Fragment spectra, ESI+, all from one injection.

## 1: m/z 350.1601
90.977,"47"
149.060,"8" <C9H9O2+>
163.099,"27" <C10H13NO+•>
200.107,"4" <C13H14NO+ (loss of C5H10O5)>
204.066,"31" <C11H10NO3+ (loss of C7H14O3)>
228.102,"13" <C14H14NO2+ (loss of C4H10O4)>
244.097,"36" <C14H14NO3+ (loss of C4H10O3)>
244.893,"3"
245.101,"3"
258.113,"4" <C15H16NO3+ (loss of C3H8O3)>
272.091,"77" <C15H14NO4+ (loss of C3H10O2)>
273.095,"12"
276.122,"6" <C15H18NO4+ (loss of C3H6O2)>
282.905,"7"
286.105,"5"
290.139,"5" <C16H20NO4+ (loss of C2H4O2)>
300.913,"4"
304.117,"32" <C16H18NO5+ (loss of C2H6O)>
304.150,"5"
305.120,"5"
318.098,"5"
318.133,"30" <C17H20NO5+ (loss of CH4O)>
350.160,"100" <C18H24NO6+ (precursor)>
Assignment: C18H24NO6+; most likely C18H23NO6 as [M+H]+. No structure assigned. tR 1.6 min.
Ranked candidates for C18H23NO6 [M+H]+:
  CCOC(=O)C1(C#N)C(c2ccccc2)C(OC)(OC)C1(OC)OC (0.29)
  other (0.71)

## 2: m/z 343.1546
89.060,"20"
105.034,"68" <C7H5O+>
106.037,"8"
133.086,"9"
163.075,"100" <C10H11O2+ (loss of C10H12O3)>
164.079,"11"
177.112,"2"
327.200,"6"
Assignment: Tentatively Di(propylene glycol) dibenzoate, CC(COCC(C)OC(=O)c1ccccc1)OC(=O)c1ccccc1 (C20H22O5, [M+H]+). Likely class: Benzene and substituted derivatives. tR 1.6 min.
Ranked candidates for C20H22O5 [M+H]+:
  Di(propylene glycol) dibenzoate, CC(COCC(C)OC(=O)c1ccccc1)OC(=O)c1ccccc1 (0.60)
  2-(2-benzoyloxypropoxy)propyl benzoate, CC(COC(=O)c1ccccc1)OCC(C)OC(=O)c1ccccc1 (0.11)
  3-(3-benzoyloxypropoxy)propyl benzoate, O=C(OCCCOCCCOC(=O)c1ccccc1)c1ccccc1 (0.10)
  2-(1-benzoyloxypropan-2-yloxy)propyl benzoate, CC(COC(=O)c1ccccc1)OC(C)COC(=O)c1ccccc1 (0.09)
  other (0.10)

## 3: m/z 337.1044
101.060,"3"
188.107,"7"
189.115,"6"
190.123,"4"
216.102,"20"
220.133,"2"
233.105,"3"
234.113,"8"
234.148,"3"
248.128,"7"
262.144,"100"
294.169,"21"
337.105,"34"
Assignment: Ion formula C18H18NaO5+; adduct and structure open. This ion alone may not settle the call. Much of the strong signal is not assigned to this ion. tR 1.6 min.

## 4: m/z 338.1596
101.060,"3"
188.107,"7" <C12H14NO+ (loss of C5H10O5)>
189.115,"7"
190.122,"4" <C12H16NO+ (loss of C5H8O5)>
216.102,"20" <C13H14NO2+ (loss of C4H10O4)>
217.106,"3"
233.106,"3"
234.112,"7" <C13H16NO3+ (loss of C4H8O3)>
234.148,"3"
248.128,"7" <C14H18NO3+ (loss of C3H6O3)>
262.144,"100" <C15H20NO3+ (loss of C2H4O3)>
263.147,"19"
294.170,"20" <C16H24NO4+ (loss of CO2)>
295.172,"4"
338.159,"20" <C17H24NO6+ (precursor)>
Assignment: Best ion formula, uncertain: C17H24NO6+. tR 1.6 min.

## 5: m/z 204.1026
60.045,"4" <C2H6NO+ (loss of C10H8O)>
81.070,"1" <C6H9+ (loss of C6H5NO2)>
83.049,"1" <C5H7O+ (loss of C7H7NO)>
84.044,"1" <C4H6NO+ (loss of C8H8O)>
84.960,"5"
102.970,"1"
109.064,"1" <C7H9O+ (loss of C5H5NO)>
114.055,"1" <C5H8NO2+ (loss of C7H6)>
123.081,"5" <C8H11O+ (loss of C4H3NO)>
126.055,"4" <C6H8NO2+ (loss of C6H6)>
128.950,"5"
138.055,"4" <C7H8NO2+ (loss of C5H6)>
139.982,"10"
146.962,"1"
149.024,"1"
161.096,"1" <C11H13O+ (loss of HNCO)>
162.006,"1"
163.000,"1"
163.113,"1"
163.940,"5"
169.086,"2"
176.107,"21" <C11H14NO+ (loss of CO)>
177.018,"1"
177.111,"2"
181.952,"3"
187.097,"2"
196.031,"1"
204.102,"100" <C12H14NO2+ (precursor)>
Assignment: Best ion formula, uncertain: C12H14NO2+. The call may need more than this one scan. tR 1.6 min.

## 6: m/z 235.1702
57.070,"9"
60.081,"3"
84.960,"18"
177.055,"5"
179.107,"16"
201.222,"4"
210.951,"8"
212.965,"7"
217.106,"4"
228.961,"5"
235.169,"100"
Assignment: Ion formula C15H23O2+; adduct and structure open. tR 1.7 min.

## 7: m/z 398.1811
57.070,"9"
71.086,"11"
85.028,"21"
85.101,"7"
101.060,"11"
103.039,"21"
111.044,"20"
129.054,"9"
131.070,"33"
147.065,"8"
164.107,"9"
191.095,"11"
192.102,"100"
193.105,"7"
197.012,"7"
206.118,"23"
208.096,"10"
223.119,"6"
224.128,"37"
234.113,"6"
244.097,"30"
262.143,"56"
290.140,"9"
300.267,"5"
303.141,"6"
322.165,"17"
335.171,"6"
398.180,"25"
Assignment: Tentative formulas, best first: C19H28NO8+ (score 0.73, explains 91%). The first would be C19H24O8 as [M+NH4]+. Under C19H28NO8+: fragment formulas: 322.165 C17H24NO5+, 290.140 C16H20NO4+, 262.143 C15H20NO3+, 234.113 C13H16NO3+, 224.128 C12H18NO3+, 208.096 C11H14NO3+, 206.118 C12H16NO2+, 192.102 C11H14NO2+, 164.107 C10H14NO+, 147.065 C6H11O4+, 131.070 C6H11O3+, 129.054 C6H9O3+, 111.044 C6H7O2+, 103.039 C4H7O3+, 101.060 C5H9O2+, 85.101 C6H13+, 85.028 C4H5O2+, 71.086 C5H11+, 57.070 C4H9+. tR 1.7 min.

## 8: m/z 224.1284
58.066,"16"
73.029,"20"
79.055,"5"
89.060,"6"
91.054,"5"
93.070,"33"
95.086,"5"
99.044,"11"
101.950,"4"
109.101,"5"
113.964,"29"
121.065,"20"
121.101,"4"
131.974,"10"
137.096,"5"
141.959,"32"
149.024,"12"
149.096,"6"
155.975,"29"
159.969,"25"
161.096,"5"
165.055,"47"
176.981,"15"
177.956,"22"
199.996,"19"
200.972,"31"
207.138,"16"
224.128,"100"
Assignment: Best ion formula, uncertain: C12H18NO3+. tR 1.7 min.

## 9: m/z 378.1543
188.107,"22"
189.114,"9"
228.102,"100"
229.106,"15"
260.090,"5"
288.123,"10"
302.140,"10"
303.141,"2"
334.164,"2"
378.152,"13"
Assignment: Tentative formulas, best first: C17H25NNaO7+ (score 0.09, explains 87%). tR 1.7 min.

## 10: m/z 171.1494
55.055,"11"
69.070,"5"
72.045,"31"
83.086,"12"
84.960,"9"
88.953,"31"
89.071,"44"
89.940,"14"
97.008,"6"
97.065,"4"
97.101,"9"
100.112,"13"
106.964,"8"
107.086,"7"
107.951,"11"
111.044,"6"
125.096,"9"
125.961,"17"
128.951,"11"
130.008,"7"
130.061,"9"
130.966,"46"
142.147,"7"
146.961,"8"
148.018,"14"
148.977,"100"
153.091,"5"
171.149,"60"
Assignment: C9H19N2O+; most likely C9H18N2O as [M+H]+. No structure assigned. Much of the strong signal is not assigned to this ion. tR 1.7 min.

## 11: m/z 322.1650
169.212,"5"
173.120,"8" <C12H15N+•>
190.087,"5" <C11H12NO2+ (loss of C6H12O3)>
192.102,"63" <C11H14NO2+ (loss of C6H10O3)>
216.102,"8" <C13H14NO2+ (loss of C4H10O3)>
217.109,"17" <C13H15NO2+•>
218.117,"7" <C13H16NO2+ (loss of C4H8O3)>
244.096,"10" <C14H14NO3+ (loss of C3H10O2)>
256.856,"5"
290.139,"34" <C16H20NO4+ (loss of CH4O)>
291.140,"5"
322.165,"100" <C17H24NO5+ (precursor)>
Assignment: Best ion formula, uncertain: C17H24NO5+. tR 1.7 min.

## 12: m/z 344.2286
89.060,"41" <C4H9O2+>
95.049,"2"
105.034,"66" <C7H5O+>
106.037,"3"
133.086,"31" <C6H13O3+>
163.075,"100" <C10H11O2+ (loss of C4H23NO6)>
164.079,"15"
177.112,"7" <C8H17O4+ (loss of C6H17NO4)>
211.100,"2"
232.929,"2"
300.123,"3"
327.202,"14" <C14H31O8+ (loss of NH3)>
Assignment: Tentatively heptaethylene glycol, OCCOCCOCCOCCOCCOCCOCCO (C14H30O8, [M+NH4]+). Likely class: Organooxygen compounds. tR 1.7 min.
Ranked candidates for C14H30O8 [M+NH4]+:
  heptaethylene glycol, OCCOCCOCCOCCOCCOCCOCCO (0.59)
  other (0.41)

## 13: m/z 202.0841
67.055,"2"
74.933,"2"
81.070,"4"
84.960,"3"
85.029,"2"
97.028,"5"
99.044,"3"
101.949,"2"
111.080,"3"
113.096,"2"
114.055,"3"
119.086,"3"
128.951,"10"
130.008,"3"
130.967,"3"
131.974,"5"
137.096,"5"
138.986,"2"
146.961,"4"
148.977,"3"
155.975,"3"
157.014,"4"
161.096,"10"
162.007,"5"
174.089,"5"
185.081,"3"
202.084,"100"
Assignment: Ion formula C10H13NNaO2+; adduct and structure open. This ion alone may not settle the call. tR 1.7 min.

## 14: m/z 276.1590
84.960,"1"
166.075,"1"
186.128,"1" <C13H16N+ (loss of C3H6O3)>
210.952,"1"
212.946,"1"
230.117,"1" <C14H16NO2+ (loss of C2H6O)>
234.952,"1"
235.170,"3"
248.128,"12" <C14H18NO3+ (loss of C2H4)>
249.131,"2"
276.159,"100" <C16H22NO3+ (precursor)>
Assignment: Best ion formula, uncertain: C16H22NO3+. tR 1.7 min.

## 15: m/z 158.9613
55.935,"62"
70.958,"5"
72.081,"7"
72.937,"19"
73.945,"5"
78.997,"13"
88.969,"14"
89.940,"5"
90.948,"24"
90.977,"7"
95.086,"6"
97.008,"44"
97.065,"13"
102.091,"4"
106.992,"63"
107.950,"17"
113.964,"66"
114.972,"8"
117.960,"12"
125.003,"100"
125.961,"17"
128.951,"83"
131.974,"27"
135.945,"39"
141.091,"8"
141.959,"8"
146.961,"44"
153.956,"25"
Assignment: Likely inorganic or metal-containing ion. tR 1.7 min.

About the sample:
Species: Homo sapiens
MS platform: Q Exactive
Extract: ethanol-water (9:1)
Method: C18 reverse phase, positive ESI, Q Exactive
Tags: SEED, untargeted metabolomics, fecal
